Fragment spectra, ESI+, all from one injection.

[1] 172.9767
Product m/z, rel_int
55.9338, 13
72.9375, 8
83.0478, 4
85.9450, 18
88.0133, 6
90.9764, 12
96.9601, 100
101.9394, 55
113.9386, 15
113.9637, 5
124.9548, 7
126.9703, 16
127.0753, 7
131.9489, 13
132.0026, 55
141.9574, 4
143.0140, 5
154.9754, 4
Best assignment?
Likely inorganic or metal-containing ion. Elutes at 1.0 min.

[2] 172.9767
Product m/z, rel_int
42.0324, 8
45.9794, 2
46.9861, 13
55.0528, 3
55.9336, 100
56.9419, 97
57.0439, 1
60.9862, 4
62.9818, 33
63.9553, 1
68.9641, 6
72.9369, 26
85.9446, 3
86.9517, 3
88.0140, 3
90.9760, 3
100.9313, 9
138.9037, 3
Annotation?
Likely inorganic or metal-containing ion. Elutes at 1.0 min.

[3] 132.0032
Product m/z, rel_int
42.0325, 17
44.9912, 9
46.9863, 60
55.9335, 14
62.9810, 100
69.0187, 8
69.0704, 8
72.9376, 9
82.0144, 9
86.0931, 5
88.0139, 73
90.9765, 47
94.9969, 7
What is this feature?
Likely inorganic or metal-containing ion. Elutes at 1.0 min.

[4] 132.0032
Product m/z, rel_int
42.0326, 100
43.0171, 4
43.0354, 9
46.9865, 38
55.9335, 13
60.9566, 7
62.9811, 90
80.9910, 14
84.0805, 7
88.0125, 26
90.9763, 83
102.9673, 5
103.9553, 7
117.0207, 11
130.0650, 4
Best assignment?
Likely inorganic or metal-containing ion. Elutes at 0.9 min.

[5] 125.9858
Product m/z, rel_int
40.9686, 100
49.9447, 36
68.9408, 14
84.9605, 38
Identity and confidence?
Likely inorganic or metal-containing ion. A better scan would help confirm this. Elutes at 1.0 min.

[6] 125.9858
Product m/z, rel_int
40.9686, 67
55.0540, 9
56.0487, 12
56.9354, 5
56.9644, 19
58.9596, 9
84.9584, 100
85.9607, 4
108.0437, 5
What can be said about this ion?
Likely inorganic or metal-containing ion. Elutes at 1.0 min.

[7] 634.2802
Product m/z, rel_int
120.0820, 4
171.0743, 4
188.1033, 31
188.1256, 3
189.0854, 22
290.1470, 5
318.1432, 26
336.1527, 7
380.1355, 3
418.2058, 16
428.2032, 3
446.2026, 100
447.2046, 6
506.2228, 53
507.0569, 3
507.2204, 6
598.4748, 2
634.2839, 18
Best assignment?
Ion C28H40N7O10+, likely [M+H]+ of C28H39N7O10; structure open. A better scan would help confirm this. Elutes at 0.9 min.

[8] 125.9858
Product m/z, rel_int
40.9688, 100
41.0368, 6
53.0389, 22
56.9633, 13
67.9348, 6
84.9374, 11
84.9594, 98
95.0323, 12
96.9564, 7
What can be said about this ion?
Likely inorganic or metal-containing ion. Elutes at 0.9 min.

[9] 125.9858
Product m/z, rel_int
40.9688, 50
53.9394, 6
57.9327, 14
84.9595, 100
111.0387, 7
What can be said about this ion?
Likely inorganic or metal-containing ion. A better scan would help confirm this. Elutes at 1.0 min.

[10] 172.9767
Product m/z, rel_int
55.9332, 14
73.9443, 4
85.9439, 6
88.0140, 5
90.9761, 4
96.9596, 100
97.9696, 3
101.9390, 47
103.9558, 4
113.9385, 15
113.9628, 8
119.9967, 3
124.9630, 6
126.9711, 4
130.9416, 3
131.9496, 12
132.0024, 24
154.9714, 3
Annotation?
Likely inorganic or metal-containing ion. Elutes at 1.0 min.

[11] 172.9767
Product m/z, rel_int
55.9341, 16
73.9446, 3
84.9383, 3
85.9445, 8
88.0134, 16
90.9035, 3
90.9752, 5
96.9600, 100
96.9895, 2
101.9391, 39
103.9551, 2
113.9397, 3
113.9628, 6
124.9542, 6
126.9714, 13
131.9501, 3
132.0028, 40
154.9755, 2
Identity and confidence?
Likely inorganic or metal-containing ion. Elutes at 0.9 min.

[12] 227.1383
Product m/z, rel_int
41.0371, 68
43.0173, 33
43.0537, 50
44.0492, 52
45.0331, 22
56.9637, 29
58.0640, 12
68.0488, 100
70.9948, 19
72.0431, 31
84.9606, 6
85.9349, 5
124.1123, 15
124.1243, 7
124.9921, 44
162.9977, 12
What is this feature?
Ion formula probably C11H19N2O3+. Elutes at 1.0 min.

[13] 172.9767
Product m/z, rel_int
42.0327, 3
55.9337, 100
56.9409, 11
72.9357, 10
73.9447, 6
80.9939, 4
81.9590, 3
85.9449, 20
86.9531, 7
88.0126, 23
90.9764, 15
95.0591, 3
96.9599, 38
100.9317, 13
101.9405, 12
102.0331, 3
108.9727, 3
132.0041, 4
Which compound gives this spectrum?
Likely inorganic or metal-containing ion. Elutes at 0.9 min.

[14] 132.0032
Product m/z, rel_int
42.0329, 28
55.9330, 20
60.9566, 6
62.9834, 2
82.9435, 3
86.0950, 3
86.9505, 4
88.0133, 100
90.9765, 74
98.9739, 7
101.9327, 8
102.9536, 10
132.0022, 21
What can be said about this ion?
Likely inorganic or metal-containing ion. A better scan would help confirm this. Elutes at 1.0 min.

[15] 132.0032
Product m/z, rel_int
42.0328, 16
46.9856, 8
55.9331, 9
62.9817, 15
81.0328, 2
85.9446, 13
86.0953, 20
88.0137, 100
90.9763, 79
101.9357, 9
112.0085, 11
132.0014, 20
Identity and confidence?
Likely inorganic or metal-containing ion. A better scan would help confirm this. Elutes at 1.0 min.

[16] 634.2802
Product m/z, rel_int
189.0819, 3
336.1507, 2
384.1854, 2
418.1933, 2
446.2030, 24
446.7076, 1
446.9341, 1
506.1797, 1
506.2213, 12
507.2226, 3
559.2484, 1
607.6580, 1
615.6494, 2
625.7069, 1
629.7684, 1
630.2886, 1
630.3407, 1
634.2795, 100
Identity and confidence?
Ion C28H40N7O10+, likely [M+H]+ of C28H39N7O10; structure open. A better scan would help confirm this. Elutes at 0.9 min.

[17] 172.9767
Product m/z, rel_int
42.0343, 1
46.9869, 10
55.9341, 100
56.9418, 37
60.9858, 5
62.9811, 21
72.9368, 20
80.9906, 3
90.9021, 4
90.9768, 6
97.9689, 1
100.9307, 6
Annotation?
Likely inorganic or metal-containing ion. Elutes at 1.0 min.

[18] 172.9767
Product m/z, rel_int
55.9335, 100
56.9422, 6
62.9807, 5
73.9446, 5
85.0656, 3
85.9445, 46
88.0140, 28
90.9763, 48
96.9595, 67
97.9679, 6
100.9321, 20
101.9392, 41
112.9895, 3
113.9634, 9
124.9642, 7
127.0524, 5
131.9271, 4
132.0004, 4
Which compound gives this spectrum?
Likely inorganic or metal-containing ion. Elutes at 1.0 min.

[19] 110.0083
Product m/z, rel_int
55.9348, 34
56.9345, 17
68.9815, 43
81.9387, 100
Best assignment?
Likely inorganic or metal-containing ion. A better scan would help confirm this. Elutes at 1.0 min.

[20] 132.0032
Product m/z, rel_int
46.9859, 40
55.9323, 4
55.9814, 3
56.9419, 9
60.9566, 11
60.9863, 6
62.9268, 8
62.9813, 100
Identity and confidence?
Likely inorganic or metal-containing ion. Elutes at 0.9 min.

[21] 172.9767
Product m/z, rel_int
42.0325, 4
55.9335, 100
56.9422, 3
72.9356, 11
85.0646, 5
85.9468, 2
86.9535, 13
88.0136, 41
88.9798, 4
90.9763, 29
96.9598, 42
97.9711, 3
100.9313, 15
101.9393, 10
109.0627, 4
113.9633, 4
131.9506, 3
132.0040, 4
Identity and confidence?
Likely inorganic or metal-containing ion. Elutes at 1.0 min.

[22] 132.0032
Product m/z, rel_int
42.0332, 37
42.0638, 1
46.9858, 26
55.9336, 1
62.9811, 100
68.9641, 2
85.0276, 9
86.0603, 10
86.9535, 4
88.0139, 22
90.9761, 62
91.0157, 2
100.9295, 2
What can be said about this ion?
Likely inorganic or metal-containing ion. Elutes at 1.0 min.

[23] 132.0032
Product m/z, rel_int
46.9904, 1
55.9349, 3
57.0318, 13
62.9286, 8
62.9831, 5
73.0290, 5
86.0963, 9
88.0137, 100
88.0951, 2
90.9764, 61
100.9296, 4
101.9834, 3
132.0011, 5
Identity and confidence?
Likely inorganic or metal-containing ion. A better scan would help confirm this. Elutes at 0.9 min.

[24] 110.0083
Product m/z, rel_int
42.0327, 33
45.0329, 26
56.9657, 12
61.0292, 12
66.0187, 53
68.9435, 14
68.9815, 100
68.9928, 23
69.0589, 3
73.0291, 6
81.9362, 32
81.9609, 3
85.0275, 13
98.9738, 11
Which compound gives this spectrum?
Neutral losses: CO2 to 66.0187. Ion formula probably CH4NO5+. Much of the strong signal is not assigned to this ion. Elutes at 1.0 min.

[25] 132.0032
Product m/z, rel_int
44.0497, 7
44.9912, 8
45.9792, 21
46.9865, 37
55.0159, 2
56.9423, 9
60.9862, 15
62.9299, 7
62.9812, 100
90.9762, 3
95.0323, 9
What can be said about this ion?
Likely inorganic or metal-containing ion. Elutes at 1.0 min.

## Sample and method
Sample origin: Penicillium atrosanguineum
Acquired on: 6545 Q-TOF LC/MS
Study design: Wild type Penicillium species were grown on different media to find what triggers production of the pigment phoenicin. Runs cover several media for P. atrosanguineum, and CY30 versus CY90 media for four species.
Time: 11 days
Genotype: wild type
Strain: 34669
Extract: methanol 1:1
Medium: MEA
Title: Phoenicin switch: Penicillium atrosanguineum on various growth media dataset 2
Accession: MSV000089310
